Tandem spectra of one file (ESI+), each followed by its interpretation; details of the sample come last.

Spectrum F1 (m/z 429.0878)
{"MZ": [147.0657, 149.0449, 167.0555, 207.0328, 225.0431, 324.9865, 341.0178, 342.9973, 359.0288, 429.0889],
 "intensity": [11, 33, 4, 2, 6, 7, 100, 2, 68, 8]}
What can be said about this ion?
Likely siloxane background ion. It comes off at 969 s.

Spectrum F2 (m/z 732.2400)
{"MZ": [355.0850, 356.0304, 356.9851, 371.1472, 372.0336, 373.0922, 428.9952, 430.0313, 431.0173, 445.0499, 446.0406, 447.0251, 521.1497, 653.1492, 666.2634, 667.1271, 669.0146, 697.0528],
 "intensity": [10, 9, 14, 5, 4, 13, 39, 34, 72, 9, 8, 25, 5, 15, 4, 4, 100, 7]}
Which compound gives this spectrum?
Likely siloxane background ion. This scan alone may not settle the call. It comes off at 971 s.

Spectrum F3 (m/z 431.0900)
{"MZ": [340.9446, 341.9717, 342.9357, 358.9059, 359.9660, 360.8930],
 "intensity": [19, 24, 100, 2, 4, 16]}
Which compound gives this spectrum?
Likely inorganic or metal-containing ion. It comes off at 971 s.

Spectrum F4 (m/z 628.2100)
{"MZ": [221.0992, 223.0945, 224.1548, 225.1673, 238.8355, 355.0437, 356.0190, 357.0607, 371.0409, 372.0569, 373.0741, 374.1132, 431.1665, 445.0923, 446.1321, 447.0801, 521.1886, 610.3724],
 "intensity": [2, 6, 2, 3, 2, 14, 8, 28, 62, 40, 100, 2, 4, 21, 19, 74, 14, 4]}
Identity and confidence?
Likely siloxane background ion. This scan alone may not settle the call. It comes off at 976 s.

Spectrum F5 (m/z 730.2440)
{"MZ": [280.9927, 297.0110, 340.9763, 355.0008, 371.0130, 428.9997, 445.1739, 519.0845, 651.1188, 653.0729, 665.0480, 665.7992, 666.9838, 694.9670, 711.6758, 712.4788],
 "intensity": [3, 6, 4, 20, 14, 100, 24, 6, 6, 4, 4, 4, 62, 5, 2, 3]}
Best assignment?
Likely siloxane background ion. This scan alone may not settle the call. It comes off at 979 s.

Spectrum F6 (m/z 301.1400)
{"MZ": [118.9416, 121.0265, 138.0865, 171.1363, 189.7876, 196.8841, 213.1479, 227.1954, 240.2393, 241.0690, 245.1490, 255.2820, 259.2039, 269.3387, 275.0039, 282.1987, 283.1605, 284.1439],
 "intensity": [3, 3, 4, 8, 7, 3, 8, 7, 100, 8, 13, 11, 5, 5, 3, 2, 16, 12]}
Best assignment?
The ion is C16H22NaO4+. This ion alone may not settle the call. It comes off at 981 s.

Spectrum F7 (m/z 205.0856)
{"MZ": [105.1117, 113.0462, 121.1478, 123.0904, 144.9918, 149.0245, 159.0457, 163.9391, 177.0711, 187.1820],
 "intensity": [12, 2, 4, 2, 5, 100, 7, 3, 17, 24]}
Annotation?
Neutral losses: C4H8 to 149.0245. Ion C12H13O3+, likely [M+H]+ of C12H12O3; structure open. It comes off at 993 s.

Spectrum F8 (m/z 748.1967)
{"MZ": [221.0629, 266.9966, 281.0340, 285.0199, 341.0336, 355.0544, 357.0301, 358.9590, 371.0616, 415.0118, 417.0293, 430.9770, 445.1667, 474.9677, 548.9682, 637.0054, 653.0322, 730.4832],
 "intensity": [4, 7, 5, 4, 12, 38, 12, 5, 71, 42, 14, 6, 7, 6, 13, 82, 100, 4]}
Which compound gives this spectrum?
Likely siloxane background ion. This scan alone may not settle the call. It comes off at 996 s.

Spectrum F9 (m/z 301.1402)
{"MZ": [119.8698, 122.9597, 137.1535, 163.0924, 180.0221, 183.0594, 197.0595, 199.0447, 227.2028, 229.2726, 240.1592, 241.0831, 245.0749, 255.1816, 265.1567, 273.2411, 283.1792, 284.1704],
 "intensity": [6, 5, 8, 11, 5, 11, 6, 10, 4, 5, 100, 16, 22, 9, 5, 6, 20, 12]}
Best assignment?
The ion is C16H22NaO4+. This ion alone may not settle the call. It comes off at 1006 s.

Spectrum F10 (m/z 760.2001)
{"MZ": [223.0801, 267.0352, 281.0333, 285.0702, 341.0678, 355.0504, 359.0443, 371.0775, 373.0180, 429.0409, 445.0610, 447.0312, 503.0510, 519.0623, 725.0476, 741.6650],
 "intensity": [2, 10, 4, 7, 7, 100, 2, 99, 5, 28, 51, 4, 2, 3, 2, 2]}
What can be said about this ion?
Likely siloxane background ion. This scan alone may not settle the call. It comes off at 1008 s.

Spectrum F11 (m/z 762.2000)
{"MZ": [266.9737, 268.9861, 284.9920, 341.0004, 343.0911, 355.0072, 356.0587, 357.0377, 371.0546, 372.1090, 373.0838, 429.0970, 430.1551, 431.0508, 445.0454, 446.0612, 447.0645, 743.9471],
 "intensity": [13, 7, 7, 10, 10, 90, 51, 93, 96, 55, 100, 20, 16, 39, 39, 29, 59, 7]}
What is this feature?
Likely siloxane background ion. This scan alone may not settle the call. It comes off at 1010 s.

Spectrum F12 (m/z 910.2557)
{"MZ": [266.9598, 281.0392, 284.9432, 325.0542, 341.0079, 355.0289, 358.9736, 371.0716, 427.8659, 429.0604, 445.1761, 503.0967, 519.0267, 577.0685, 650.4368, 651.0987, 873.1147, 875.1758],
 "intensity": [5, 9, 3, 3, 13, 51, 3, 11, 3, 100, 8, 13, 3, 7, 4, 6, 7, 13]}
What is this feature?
Likely siloxane background ion. This scan alone may not settle the call. It comes off at 1014 s.

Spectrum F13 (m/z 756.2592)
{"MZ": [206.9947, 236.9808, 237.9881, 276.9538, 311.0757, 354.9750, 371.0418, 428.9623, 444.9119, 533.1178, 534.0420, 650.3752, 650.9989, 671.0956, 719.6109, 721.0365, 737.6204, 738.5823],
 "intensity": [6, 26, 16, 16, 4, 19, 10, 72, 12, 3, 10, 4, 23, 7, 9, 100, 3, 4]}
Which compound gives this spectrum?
Likely siloxane background ion. This scan alone may not settle the call. It comes off at 1019 s.

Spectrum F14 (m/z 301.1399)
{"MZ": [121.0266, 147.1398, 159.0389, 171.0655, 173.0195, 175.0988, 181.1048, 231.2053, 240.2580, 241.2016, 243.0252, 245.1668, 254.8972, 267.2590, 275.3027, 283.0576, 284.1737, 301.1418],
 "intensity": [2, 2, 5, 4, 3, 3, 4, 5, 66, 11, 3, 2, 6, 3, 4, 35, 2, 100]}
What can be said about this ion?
The ion is C16H22NaO4+. This ion alone may not settle the call. It comes off at 1029 s.

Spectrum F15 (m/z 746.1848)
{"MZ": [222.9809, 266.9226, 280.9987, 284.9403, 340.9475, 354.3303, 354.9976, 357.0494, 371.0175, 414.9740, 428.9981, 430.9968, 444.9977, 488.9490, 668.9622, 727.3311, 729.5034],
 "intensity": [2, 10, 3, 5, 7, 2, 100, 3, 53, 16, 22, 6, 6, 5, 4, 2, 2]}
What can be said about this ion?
Likely siloxane background ion. This scan alone may not settle the call. It comes off at 1029 s.

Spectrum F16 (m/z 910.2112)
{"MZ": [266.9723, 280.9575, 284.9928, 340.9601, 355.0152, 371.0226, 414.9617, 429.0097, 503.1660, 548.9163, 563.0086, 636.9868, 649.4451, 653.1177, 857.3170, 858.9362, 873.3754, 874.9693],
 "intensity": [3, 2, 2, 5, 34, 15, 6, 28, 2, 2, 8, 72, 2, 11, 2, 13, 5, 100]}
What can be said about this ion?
Likely siloxane background ion. This scan alone may not settle the call. It comes off at 1030 s.

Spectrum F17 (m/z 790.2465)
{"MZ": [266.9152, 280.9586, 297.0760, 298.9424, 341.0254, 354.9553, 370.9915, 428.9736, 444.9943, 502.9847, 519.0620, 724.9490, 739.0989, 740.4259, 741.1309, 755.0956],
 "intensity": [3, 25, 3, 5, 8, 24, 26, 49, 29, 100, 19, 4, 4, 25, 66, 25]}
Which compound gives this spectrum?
Likely siloxane background ion. This scan alone may not settle the call. It comes off at 1032 s.

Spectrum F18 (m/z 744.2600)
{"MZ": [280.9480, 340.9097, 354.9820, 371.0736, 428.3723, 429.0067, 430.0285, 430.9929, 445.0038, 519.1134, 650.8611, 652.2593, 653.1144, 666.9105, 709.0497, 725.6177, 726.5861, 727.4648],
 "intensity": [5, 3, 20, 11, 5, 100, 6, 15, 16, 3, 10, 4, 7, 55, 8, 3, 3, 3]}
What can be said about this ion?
Likely siloxane background ion. This scan alone may not settle the call. It comes off at 1035 s.

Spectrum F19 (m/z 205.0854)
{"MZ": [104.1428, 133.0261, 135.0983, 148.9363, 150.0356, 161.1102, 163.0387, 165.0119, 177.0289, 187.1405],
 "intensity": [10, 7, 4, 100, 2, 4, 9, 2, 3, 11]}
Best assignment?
Ion formula probably C12H13O3+. This scan alone may not settle the call. Some main peaks are unassigned, so the spectrum may be mixed. It comes off at 1039 s.

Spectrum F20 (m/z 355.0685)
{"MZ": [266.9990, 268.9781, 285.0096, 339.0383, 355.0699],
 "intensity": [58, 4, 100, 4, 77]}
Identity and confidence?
Likely siloxane background ion. It comes off at 1046 s.

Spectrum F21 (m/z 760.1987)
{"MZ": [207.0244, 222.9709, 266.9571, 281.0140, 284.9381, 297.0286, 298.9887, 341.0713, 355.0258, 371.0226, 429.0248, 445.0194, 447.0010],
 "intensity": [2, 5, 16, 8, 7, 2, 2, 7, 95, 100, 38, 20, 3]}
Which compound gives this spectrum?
Likely siloxane background ion. This scan alone may not settle the call. It comes off at 1049 s.

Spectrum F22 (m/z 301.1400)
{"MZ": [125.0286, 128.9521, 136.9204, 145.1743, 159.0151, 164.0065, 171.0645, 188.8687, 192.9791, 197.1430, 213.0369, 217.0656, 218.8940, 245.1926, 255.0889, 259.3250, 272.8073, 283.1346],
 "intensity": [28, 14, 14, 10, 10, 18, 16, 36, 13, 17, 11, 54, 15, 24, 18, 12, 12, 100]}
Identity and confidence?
The ion is C16H22NaO4+. This ion alone may not settle the call. It comes off at 1057 s.

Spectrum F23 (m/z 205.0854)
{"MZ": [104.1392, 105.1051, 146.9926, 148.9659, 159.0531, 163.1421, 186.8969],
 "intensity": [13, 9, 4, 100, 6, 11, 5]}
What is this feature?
Ion formula probably C12H13O3+. This scan alone may not settle the call. Some main peaks are unassigned, so the spectrum may be mixed. It comes off at 1070 s.

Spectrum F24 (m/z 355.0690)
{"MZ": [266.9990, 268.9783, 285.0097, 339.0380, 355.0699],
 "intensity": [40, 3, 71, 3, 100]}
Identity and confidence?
Likely siloxane background ion. It comes off at 1070 s.

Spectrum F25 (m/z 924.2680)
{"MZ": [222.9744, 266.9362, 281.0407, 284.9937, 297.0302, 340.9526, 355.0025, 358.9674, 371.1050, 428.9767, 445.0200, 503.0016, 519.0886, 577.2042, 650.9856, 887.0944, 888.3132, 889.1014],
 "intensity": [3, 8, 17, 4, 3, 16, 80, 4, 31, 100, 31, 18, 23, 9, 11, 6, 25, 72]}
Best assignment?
Likely siloxane background ion. This scan alone may not settle the call. It comes off at 1072 s.

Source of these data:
Acquired on: LTQ Velos ETD
Method: LC-MS/MS lipidomics, positive mode
Run type: blank
Study: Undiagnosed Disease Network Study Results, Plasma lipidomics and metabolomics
